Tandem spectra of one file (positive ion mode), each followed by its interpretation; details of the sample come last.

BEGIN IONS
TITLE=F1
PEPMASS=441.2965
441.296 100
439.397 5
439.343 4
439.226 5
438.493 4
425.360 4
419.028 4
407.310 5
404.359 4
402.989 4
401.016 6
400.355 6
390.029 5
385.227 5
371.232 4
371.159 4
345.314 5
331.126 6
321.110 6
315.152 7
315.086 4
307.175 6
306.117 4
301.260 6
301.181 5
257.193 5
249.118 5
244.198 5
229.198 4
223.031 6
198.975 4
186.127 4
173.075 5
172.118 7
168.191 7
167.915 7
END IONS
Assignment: Tentative composition C26H42NaO4+. This ion alone may not settle the call. Eluted at 814 s.

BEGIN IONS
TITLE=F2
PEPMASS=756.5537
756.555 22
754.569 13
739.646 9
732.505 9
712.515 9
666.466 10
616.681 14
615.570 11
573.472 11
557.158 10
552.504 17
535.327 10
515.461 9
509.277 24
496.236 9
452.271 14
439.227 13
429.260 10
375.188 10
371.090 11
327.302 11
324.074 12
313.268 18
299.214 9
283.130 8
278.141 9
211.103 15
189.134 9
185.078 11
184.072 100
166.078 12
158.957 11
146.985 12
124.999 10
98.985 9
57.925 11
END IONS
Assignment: Probably PC 34:3, C42H78NO8P, as [M+H]+. (p = 0.74). Eluted at 723 s.
Peaks: 98.985: H4O4P+; 124.999: C2H6O4P+; 146.985: C4H4O4P+; 184.072: C5H15NO4P+; 327.302: C24H39+; 429.260: C19H42O8P+; 452.271: C21H43NO7P+; 615.570: C41H75O3+ (CH4NO5P lost); 756.555: precursor

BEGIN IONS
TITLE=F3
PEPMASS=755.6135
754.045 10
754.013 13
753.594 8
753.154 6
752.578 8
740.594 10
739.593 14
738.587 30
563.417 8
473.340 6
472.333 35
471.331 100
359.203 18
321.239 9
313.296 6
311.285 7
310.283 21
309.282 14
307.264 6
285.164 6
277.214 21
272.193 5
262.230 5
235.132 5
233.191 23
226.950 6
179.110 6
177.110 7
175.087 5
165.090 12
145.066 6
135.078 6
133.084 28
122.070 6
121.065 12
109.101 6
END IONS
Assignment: Formula candidates: C50H79N2O3+, score 0.08. Losses from the precursor: NH3 to 738.587. Eluted at 846 s.

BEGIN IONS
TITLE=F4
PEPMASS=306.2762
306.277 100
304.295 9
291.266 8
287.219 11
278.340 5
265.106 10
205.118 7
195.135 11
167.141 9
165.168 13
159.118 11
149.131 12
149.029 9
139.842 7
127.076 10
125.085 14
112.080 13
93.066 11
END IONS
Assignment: Tentative composition C18H37NNaO+. This ion alone may not settle the call. Eluted at 753 s.

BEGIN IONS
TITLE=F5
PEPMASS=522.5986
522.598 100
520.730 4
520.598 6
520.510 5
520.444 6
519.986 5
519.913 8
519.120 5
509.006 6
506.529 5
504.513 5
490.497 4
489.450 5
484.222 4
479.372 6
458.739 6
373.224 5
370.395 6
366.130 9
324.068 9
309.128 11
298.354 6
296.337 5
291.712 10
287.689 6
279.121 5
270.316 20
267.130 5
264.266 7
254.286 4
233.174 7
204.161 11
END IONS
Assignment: Tentative composition C36H76N+. Eluted at 859 s.

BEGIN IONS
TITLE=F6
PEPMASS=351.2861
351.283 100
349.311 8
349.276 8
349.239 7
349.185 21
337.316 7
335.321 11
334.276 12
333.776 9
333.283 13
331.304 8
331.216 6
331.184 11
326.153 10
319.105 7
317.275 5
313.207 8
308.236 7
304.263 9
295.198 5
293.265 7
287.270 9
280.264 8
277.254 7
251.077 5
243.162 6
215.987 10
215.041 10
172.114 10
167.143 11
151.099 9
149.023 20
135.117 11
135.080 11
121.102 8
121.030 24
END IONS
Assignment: Losses from the precursor: CH2O2 + H2O to 287.270. Fragments with one fitting formula: 135.117 C10H15+, 121.102 C9H13+. Eluted at 751 s.

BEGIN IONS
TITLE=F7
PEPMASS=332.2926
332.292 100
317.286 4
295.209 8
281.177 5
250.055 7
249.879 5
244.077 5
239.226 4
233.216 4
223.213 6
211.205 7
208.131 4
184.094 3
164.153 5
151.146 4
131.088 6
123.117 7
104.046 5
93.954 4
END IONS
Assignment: Tentative composition C20H39NNaO+. This ion alone may not settle the call. Eluted at 767 s.

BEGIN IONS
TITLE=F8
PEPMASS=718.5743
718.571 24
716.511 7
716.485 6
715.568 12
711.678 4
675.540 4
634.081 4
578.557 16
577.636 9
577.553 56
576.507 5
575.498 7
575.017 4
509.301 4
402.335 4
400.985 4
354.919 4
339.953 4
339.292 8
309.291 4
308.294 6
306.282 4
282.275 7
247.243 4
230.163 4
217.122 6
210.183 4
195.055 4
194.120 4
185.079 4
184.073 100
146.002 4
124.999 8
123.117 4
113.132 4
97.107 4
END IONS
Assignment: Tentative composition C40H81NO7P+. Class: Glycerophospholipids. (p = 0.66). Eluted at 743 s.
Peaks: 123.117: C9H15+; 124.999: C2H6O4P+; 146.002: C4H5NO3P+; 184.073: C5H15NO4P+; 210.183: C13H24NO+; 217.122: C14H17O2+; 306.282: C20H36NO+; 308.294: C20H38NO+; 576.507: C33H71NO4P+ (C7H10O3 lost); 577.553: C38H73O3+ (C2H8NO4P lost); 718.571: precursor

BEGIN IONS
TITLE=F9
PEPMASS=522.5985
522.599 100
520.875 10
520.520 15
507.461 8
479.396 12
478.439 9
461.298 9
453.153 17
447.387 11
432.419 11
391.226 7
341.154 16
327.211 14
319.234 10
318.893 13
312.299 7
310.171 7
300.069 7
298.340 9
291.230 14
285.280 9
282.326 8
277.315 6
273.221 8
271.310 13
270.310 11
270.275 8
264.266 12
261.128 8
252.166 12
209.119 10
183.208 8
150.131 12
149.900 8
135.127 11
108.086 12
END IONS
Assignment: Tentative composition C36H76N+. A better scan would help confirm this. Some main peaks are unassigned, so the spectrum may be mixed. Eluted at 861 s.

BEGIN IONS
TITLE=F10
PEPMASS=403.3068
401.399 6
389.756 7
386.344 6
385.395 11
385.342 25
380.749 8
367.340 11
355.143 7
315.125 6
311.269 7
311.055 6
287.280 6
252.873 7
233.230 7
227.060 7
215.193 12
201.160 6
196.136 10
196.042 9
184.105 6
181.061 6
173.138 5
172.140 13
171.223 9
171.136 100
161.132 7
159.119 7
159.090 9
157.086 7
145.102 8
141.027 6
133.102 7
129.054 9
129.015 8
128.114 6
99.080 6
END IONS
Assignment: Tentative composition C22H43O6+. (p = 0.57). Eluted at 725 s.
Candidates for C22H42O6 [M+H]+, with the chance of each: Triethylene glycol bis(2-ethylhexanoate), CCCCC(CC)C(=O)OCCOCCOCCOC(=O)C(CC)CCCC: 0.12; 2-[2-[2-(2-ethylhexanoyloxy)ethoxy]ethoxy]ethyl octanoate, CCCCCCCC(=O)OCCOCCOCCOC(=O)C(CC)CCCC: 0.03; not listed: 0.85
Peaks: 99.080: C6H11O+; 129.054: C6H9O3+; 133.102: C10H13+; 145.102: C11H13+; 157.086: C8H13O3+; 161.132: C12H17+; 171.136: C10H19O2+

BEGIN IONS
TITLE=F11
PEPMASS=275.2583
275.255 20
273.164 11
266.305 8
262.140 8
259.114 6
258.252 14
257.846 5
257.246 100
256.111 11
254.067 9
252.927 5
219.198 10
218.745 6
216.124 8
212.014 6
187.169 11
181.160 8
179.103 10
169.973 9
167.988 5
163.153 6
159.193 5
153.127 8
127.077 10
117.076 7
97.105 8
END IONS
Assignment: Formula candidates: C16H35O3+, score 0.82. Top candidate: [M+H]+ of C16H34O3. Assuming C16H35O3+: fragment formulas: 257.246 C16H33O2+, 187.169 C11H23O2+. Losses from the precursor: H2O to 257.246. Eluted at 752 s.

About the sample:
Source given for the study: mixed oral bacterial isolates
MS platform: maXis
Material: biofilm extract
Project: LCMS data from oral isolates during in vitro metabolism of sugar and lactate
